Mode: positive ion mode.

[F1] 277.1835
57.070 10 <C4H9+>
67.055 13 <C5H7+>
69.070 13 <C5H9+>
80.948 19
81.070 20 <C6H9+>
83.086 39 <C6H11+>
91.891 14
93.070 12 <C7H9+>
95.086 20 <C7H11+>
97.065 13 <C6H9O+>
101.060 8 <C5H9O2+>
105.070 7 <C8H9+>
107.086 12 <C8H11+>
109.101 10 <C8H13+>
115.076 11 <C6H11O2+>
119.086 10 <C9H11+>
121.101 12 <C9H13+>
123.081 10 <C8H11O+>
123.117 25 <C9H15+>
125.096 8 <C8H13O+>
125.869 7
133.102 9 <C10H13+>
135.117 8 <C10H15+>
154.125 7
157.050 28
171.138 100 <C10H19O2+>
172.141 10
259.173 18 <C14H27O2S+ loss of H2O>
Interpretation: C14H29O3S+; most likely C14H28O3S as [M+H]+. No structure assigned. Retention 4.1 min.

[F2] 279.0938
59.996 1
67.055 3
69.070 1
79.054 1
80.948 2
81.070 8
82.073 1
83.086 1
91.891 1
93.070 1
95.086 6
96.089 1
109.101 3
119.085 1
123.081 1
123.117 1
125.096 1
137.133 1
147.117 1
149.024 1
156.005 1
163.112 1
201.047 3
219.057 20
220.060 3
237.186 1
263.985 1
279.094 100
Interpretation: The ion is C18H16OP+. Retention 4.2 min.

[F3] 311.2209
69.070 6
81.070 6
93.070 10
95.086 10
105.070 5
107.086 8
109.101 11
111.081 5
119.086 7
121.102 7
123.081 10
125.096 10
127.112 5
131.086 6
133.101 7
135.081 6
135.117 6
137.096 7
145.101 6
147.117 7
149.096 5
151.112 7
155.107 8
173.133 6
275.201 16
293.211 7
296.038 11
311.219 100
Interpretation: Neutral losses: H2O to 293.211, 2 H2O to 275.201. Low-mass fragments fit 155.107 C9H15O2+, 151.112 C10H15O+, 149.096 C10H13O+, 147.117 C11H15+, 137.096 C9H13O+, 135.117 C10H15+, 135.081 C9H11O+, 133.101 C10H13+, 127.112 C8H15O+, 125.096 C8H13O+, 123.081 C8H11O+, 121.102 C9H13+, 119.086 C9H11+, 111.081 C7H11O+, 109.101 C8H13+, 107.086 C8H11+, 105.070 C8H9+, 95.086 C7H11+, 93.070 C7H9+, 81.070 C6H9+, 69.070 C5H9+. Retention 4.1 min.

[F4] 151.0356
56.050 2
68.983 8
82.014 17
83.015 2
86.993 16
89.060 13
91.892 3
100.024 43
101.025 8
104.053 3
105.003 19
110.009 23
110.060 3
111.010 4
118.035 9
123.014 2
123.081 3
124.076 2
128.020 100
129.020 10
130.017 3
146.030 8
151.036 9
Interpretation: Reads as magnesium adduct ion (MgC5H7N2O2+). Retention 4.1 min.

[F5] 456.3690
59.050 20 <C3H7O+>
81.070 14 <C6H9+>
95.086 16 <C7H11+>
107.086 11 <C8H11+>
111.081 12 <C7H11O+>
113.096 10 <C7H13O+>
121.102 12 <C9H13+>
129.091 48 <C7H13O2+>
133.101 13 <C10H13+>
135.117 11 <C10H15+>
145.102 13 <C11H13+>
147.117 12 <C11H15+>
159.117 11 <C12H15+>
161.133 12 <C12H17+>
213.165 15 <C16H21+>
215.180 10 <C16H23+>
227.180 14 <C17H23+>
239.180 9 <C18H23+>
241.196 9 <C18H25+>
253.195 18
255.211 10
323.274 9 <C24H35+>
349.290 12
367.299 18 <C26H39O+ loss of H11NO4>
385.311 100 <C26H41O2+ loss of H9NO3>
386.314 23
403.322 32 <C26H43O3+ loss of 2 H2O + NH3>
404.325 12
Interpretation: Tentatively CC(O)C(O)CCC(C)C1CCC2C3C(O)CC4CC(O)CCC4(C)C3CC(O)C12C or a related isomer (C26H46O5, [M+NH4]+). Class: Steroids and steroid derivatives. Retention 4.2 min.
Possible structures for C26H46O5 [M+NH4]+ (probability): CC(O)C(O)CCC(C)C1CCC2C3C(O)CC4CC(O)CCC4(C)C3CC(O)C12C: 0.22; CC(CCC(O)CCO)C1CCC2C3C(O)CC4CC(O)CCC4(C)C3CC(O)C12C: 0.13; none of these: 0.65

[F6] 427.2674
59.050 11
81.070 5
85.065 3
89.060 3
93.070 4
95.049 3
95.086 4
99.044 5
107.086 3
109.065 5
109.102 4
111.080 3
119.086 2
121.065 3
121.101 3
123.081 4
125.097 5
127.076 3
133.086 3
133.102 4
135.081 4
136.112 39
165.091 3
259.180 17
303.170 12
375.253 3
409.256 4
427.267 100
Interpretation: Ion formula probably C21H40NaO7+. Another ion of the same compound would help confirm this. Retention 4.0 min.

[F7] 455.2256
55.055 1
57.034 2
59.050 3 <C3H7O+>
69.070 1
81.070 1
83.086 2 <C6H11+>
89.060 2 <C4H9O2+>
93.070 2 <C7H9+>
95.086 1
97.101 7 <C7H13+>
107.086 3 <C8H11+>
125.096 13 <C8H13O+>
131.071 1
133.086 1
133.101 1
135.081 1
143.107 1
147.117 1
171.102 6 <C9H15O3+>
189.113 11 <C9H17O4+>
190.116 1
211.094 43 <C9H16NaO4+>
212.098 4
245.139 10 <C12H21O5+>
246.141 1
267.120 28 <C12H20NaO5+>
268.124 4
455.225 100 <C21H36NaO9+ precursor>
Interpretation: Ion formula probably C21H36NaO9+. Retention 4.0 min.

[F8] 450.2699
55.055 6 <C4H7+>
59.050 9 <C3H7O+>
67.055 5 <C5H7+>
81.070 9 <C6H9+>
83.086 12 <C6H11+>
95.086 6 <C7H11+>
97.101 28 <C7H13+>
107.086 11 <C8H11+>
109.101 8 <C8H13+>
121.101 5 <C9H13+>
125.096 52 <C8H13O+>
133.102 5 <C10H13+>
135.081 9 <C9H11O+>
143.107 7 <C8H15O2+>
146.058 6
153.091 7 <C9H13O2+>
171.102 21 <C9H15O3+>
180.102 14 <C10H14NO2+>
183.117 7 <C14H15+>
189.113 42 <C9H17O4+>
209.133 5 <C16H17+>
227.128 71 <C12H19O4+>
228.132 11
231.123 6 <C11H19O5+>
245.139 100 <C12H21O5+>
246.142 9
397.222 10 <C21H33O7+ loss of 2 H2O + NH3>
415.233 21 <C21H35O8+ loss of H2O + NH3>
Interpretation: Ion formula probably C21H40NO9+. Retention 4.0 min.

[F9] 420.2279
59.050 16 <C3H7O+>
71.086 7 <C5H11+>
81.070 8 <C6H9+>
85.065 5 <C5H9O+>
89.060 6
90.976 7
93.070 4 <C7H9+>
95.086 8 <C7H11+>
97.065 12 <C6H9O+>
107.086 5 <C8H11+>
108.081 7 <C7H10N+>
109.065 6 <C7H9O+>
109.101 7 <C8H13+>
121.101 5 <C9H13+>
130.066 100 <C9H8N+>
155.107 5 <C9H15O2+>
166.087 43 <C9H12NO2+>
168.102 25 <C9H14NO2+>
180.102 36 <C10H14NO2+>
180.926 5
245.925 5
255.150 11 <C16H19N2O+>
271.193 4
275.175 5 <C16H23N2O2+>
291.171 9 <C16H23N2O3+>
293.187 5 <C16H25N2O3+>
295.144 66 <C18H19N2O2+>
296.148 18
Interpretation: C25H30N3O3+; most likely C25H29N3O3 as [M+H]+. No structure assigned. A better scan would help confirm this. Retention 4.2 min.

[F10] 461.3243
59.050 10 <C3H7O+>
67.055 9 <C5H7+>
71.049 8 <C4H7O+>
81.070 6 <C6H9+>
82.981 6
83.049 17 <C5H7O+>
93.070 6 <C7H9+>
95.086 17 <C7H11+>
97.065 7 <C6H9O+>
99.044 13 <C5H7O2+>
99.081 8 <C6H11O+>
107.086 8 <C8H11+>
109.065 8 <C7H9O+>
109.101 10 <C8H13+>
119.086 9 <C9H11+>
121.101 8 <C9H13+>
123.081 10 <C8H11O+>
125.096 20 <C8H13O+>
133.102 8 <C10H13+>
137.097 11 <C9H13O+>
161.133 6 <C12H17+>
175.112 8 <C12H15O+>
183.102 6 <C10H15O3+>
213.010 7
226.978 6
227.128 10 <C12H19O4+>
239.128 11 <C13H19O4+>
461.324 100 <C26H46NaO5+ precursor>
Interpretation: Tentatively CC(CCC(O)CCO)C1CCC2C3C(O)CC4CC(O)CCC4(C)C3CC(O)C12C or a related isomer (C26H46O5, [M+Na]+). Another ion of the same compound would help confirm this. Retention 4.2 min.

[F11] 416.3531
69.070 8 <C5H9+>
71.049 14 <C4H7O+>
81.070 18 <C6H9+>
93.070 10 <C7H9+>
95.086 13 <C7H11+>
97.065 7 <C6H9O+>
97.101 8 <C7H13+>
99.044 27 <C5H7O2+>
107.086 12 <C8H11+>
109.102 14 <C8H13+>
111.081 8 <C7H11O+>
121.101 9 <C9H13+>
123.081 9 <C8H11O+>
125.096 13 <C8H13O+>
129.055 8
131.086 8 <C10H11+>
133.102 7 <C10H13+>
135.117 8 <C10H15+>
147.117 9 <C11H15+>
161.133 18 <C12H17+>
167.107 7 <C10H15O2+>
195.138 7 <C12H19O2+>
207.139 7 <C13H19O2+>
227.128 10
230.121 25
273.221 8
381.227 9
416.353 100 <C27H46NO2+ precursor>
Interpretation: Ion formula probably C27H46NO2+. Retention 4.1 min.

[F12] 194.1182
58.066 8 <C3H8N+>
67.055 4
69.070 3
73.029 2
80.050 8 <C5H6N+>
81.070 4 <C6H9+>
82.065 17 <C5H8N+>
89.060 15
93.070 3
94.065 29 <C6H8N+>
95.049 2
95.069 3
96.044 4
107.086 4 <C8H11+ loss of C3H5NO2>
108.081 3
110.060 12 <C6H8NO+ loss of C5H8O>
113.060 3
130.017 4
133.086 4
133.102 3
135.044 23 <C8H7O2+ loss of C3H9N>
135.117 9 <C10H15+ loss of CHNO2>
138.055 100 <C7H8NO2+ loss of C4H8>
139.059 7
148.112 42 <C10H14N+ loss of CH2O2>
149.116 6
166.123 2
194.118 92 <C11H16NO2+ precursor>
Interpretation: C11H16NO2+; most likely C11H15NO2 as [M+H]+. No structure assigned. Retention 4.2 min.

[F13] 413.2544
55.055 18 <C4H7+>
59.050 13 <C3H7O+>
67.055 13 <C5H7+>
79.055 12 <C6H7+>
81.070 21 <C6H9+>
83.086 19 <C6H11+>
85.065 10 <C5H9O+>
93.070 15 <C7H9+>
95.086 11 <C7H11+>
97.101 81 <C7H13+>
99.044 15 <C5H7O2+>
105.070 10 <C8H9+>
107.086 28 <C8H11+>
111.081 9 <C7H11O+>
119.086 9 <C9H11+>
121.102 14 <C9H13+>
123.081 14 <C8H11O+>
125.096 100 <C8H13O+>
133.102 10 <C10H13+>
135.081 11 <C9H11O+>
153.091 13 <C9H13O2+>
171.102 28 <C9H15O3+>
189.112 54 <C9H17O4+>
227.128 64 <C12H19O4+>
228.103 14
288.123 56
289.127 14
397.223 11 <C21H33O7+ loss of CH4>
Interpretation: Ion formula probably C22H37O7+. Retention 4.1 min.

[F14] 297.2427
67.055 78 <C5H7+>
69.070 25 <C5H9+>
71.086 14 <C5H11+>
81.070 100 <C6H9+>
83.086 17 <C6H11+>
85.101 46 <C6H13+>
87.044 16 <C4H7O2+>
93.070 20 <C7H9+>
95.086 82 <C7H11+>
97.101 16 <C7H13+>
107.086 21 <C8H11+>
109.101 48 <C8H13+>
111.081 14 <C7H11O+>
113.096 34 <C7H13O+>
121.101 41 <C9H13+>
123.081 16 <C8H11O+>
123.117 35 <C9H15+>
131.086 15 <C10H11+>
133.102 28 <C10H13+>
135.117 21 <C10H15+>
137.133 18 <C10H17+>
147.117 23 <C11H15+>
149.133 20 <C11H17+>
173.133 14
243.211 25 <C18H27+ loss of 3 H2O>
261.222 20 <C18H29O+ loss of 2 H2O>
279.232 87 <C18H31O2+ loss of H2O>
280.235 18
Interpretation: A weak lead: FA 18:1;O2, C18H34O4, [M+H-H2O]+. Retention 4.0 min.

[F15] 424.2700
79.054 12 <C6H7+>
81.070 13 <C6H9+>
85.065 18 <C5H9O+>
89.060 42
90.977 15
107.086 16 <C8H11+>
111.080 12 <C7H11O+>
119.086 15 <C9H11+>
133.086 28
133.101 14 <C10H13+>
143.086 22 <C11H11+>
145.102 21 <C11H13+>
155.086 19 <C12H11+>
157.101 43 <C12H13+>
159.117 17 <C12H15+>
183.117 100 <C14H15+>
184.121 26
185.133 21 <C14H17+>
209.133 62 <C16H17+>
227.143 21 <C16H19O+>
233.133 45 <C18H17+>
234.136 13
251.143 34
269.154 12
325.254 29
353.247 15
371.259 24
389.269 24
Interpretation: C23H38NO6+; most likely C23H34O6 as [M+NH4]+. No structure assigned. Retention 4.0 min.
Possible structures for C23H34O6 [M+NH4]+ (probability): pravastatin lactone, CCC(C)C(=O)OC1CC(O)C=C2C=CC(C)C(CCC3CC(O)CC(=O)O3)C21: 0.21; CCC(C)C(=O)OC1CC(C)C=C2C=CC(O)C(CCC3CC(O)CC(=O)O3)C21: 0.13; CC(C)CC(=O)OC1CC(O)C=C2C=CC(C)C(CCC3CC(O)CC(=O)O3)C21: 0.09; CC1C=CC2=CC(O)CC(OC(=O)C(C)(C)C)C2C1CCC1CC(O)CC(=O)O1: 0.06; CCC(C)C(=O)OC1CC=CC2=CC(O)C(C)C(CCC3CC(O)CC(=O)O3)C21: 0.05; none of these: 0.46

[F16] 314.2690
67.055 54 <C5H7+>
71.086 17 <C5H11+>
81.070 77 <C6H9+>
83.086 18 <C6H11+>
93.070 29 <C7H9+>
95.086 68 <C7H11+>
97.101 16 <C7H13+>
99.080 16 <C6H11O+>
105.070 15 <C8H9+>
107.086 25 <C8H11+>
109.101 47 <C8H13+>
113.096 15 <C7H13O+>
121.101 32 <C9H13+>
123.081 20 <C8H11O+>
123.117 36 <C9H15+>
125.096 15 <C8H13O+>
127.075 14 <C7H11O2+>
133.101 15 <C10H13+>
147.117 19 <C11H15+>
149.060 100
149.133 15 <C11H17+>
172.133 22 <C9H18NO2+>
173.133 15
243.211 14 <C18H27+ loss of H9NO3>
261.221 18 <C18H29O+ loss of 2 H2O + NH3>
279.232 83 <C18H31O2+ loss of H2O + NH3>
296.259 28 <C18H34NO2+ loss of H2O>
314.269 45 <C18H36NO3+ precursor>
Interpretation: The ion is C18H36NO3+. Retention 4.0 min.

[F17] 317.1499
58.066 7 <C3H8N+>
67.055 4 <C5H7+>
81.070 7 <C6H9+>
85.065 3 <C5H9O+>
91.054 20 <C7H7+>
91.892 3
93.070 4 <C7H9+>
95.086 5 <C7H11+>
97.065 4 <C6H9O+>
99.044 4 <C5H7O2+>
99.080 4 <C6H11O+>
107.086 4 <C8H11+>
115.076 3 <C6H11O2+>
137.096 3 <C9H13O+>
138.055 3 <C7H8NO2+>
138.092 6 <C8H12NO+>
150.091 3 <C9H12NO+>
155.107 3 <C9H15O2+>
176.108 3 <C11H14NO+>
226.217 18
245.129 6 <C14H17N2O2+ loss of C3H4O2>
245.153 3 <C16H21O2+ loss of CN2O2>
258.153 9
271.144 4 <C16H19N2O2+ loss of CH2O2>
281.174 4
289.155 9 <C16H21N2O3+ loss of CO>
299.139 3 <C17H19N2O3+ loss of H2O>
317.150 100 <C17H21N2O4+ precursor>
Interpretation: Ion formula probably C17H21N2O4+. Retention 4.0 min.

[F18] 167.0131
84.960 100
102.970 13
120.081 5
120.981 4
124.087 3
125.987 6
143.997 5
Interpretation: Reads as inorganic or metal-containing ion. Retention 4.1 min.

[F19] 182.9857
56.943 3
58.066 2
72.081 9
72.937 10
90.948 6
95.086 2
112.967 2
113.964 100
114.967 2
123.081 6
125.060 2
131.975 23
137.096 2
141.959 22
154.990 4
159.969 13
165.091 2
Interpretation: Reads as inorganic or metal-containing ion. Retention 4.1 min.

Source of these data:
Organism or sample type: Homo sapiens
Acquired on: Q Exactive
Study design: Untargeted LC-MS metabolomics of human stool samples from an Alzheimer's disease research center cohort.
Material: stool
Data set: U19 Stanford ADRC Samples
Tags: metabolomics, stool samples
